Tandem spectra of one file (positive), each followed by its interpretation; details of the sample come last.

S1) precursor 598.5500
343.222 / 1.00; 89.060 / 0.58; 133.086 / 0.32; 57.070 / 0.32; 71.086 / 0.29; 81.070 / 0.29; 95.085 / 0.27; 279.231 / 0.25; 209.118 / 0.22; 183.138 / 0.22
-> Ion formula probably C38H73NNaO2+. Another ion of the same compound would help confirm this. RT = 389 s.
Fragment ions: m/z 57.070 C4H9+ | m/z 71.086 C5H11+ | m/z 81.070 C6H9+ | m/z 95.085 C7H11+ | m/z 183.138 C11H19O2+

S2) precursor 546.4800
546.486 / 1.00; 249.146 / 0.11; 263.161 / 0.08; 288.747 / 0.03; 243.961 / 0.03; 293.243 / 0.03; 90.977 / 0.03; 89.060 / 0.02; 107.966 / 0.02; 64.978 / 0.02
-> Small ions: 89.060 C4H9O2+. RT = 403 s

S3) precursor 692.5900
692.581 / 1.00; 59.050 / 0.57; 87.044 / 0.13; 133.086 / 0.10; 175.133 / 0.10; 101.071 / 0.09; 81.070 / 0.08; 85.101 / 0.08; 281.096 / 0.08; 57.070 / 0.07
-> Small ions: 101.071 C4H9N2O+, 87.044 C4H7O2+, 85.101 C6H13+, 81.070 C6H9+, 59.050 C3H7O+, 57.070 C4H9+. RT = 403 s

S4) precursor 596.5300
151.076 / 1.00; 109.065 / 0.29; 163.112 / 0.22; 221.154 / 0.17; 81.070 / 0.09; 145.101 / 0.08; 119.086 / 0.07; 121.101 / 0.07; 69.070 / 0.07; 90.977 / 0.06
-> Small ions: 145.101 C11H13+, 121.101 C9H13+, 119.086 C9H11+, 81.070 C6H9+, 69.070 C5H9+. RT = 410 s

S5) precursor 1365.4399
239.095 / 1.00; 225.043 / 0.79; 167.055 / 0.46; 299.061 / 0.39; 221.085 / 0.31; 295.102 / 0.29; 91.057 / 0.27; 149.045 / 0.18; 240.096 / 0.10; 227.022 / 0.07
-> Reads as siloxane background ion. RT = 438 s

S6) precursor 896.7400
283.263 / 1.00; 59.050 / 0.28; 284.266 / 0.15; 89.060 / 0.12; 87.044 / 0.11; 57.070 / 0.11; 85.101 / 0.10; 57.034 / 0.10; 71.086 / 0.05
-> Small ions: 89.060 C4H9O2+, 87.044 C4H7O2+, 85.101 C6H13+, 71.086 C5H11+, 59.050 C3H7O+, 57.070 C4H9+, 57.034 C3H5O+. RT = 447 s

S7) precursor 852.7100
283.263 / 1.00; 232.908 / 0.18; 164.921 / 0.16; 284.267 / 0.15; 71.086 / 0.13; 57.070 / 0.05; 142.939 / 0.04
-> Small ions: 71.086 C5H11+, 57.070 C4H9+. RT = 453 s

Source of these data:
Sample origin: Homo sapiens
Instrument: Q Exactive
This injection: extract: ethanol-water (9:1); material: oral cavity swab; method: C18 reverse phase, positive ESI, Q Exactive; time: day 1
Tags: SEED, untargeted metabolomics, fecal
Repository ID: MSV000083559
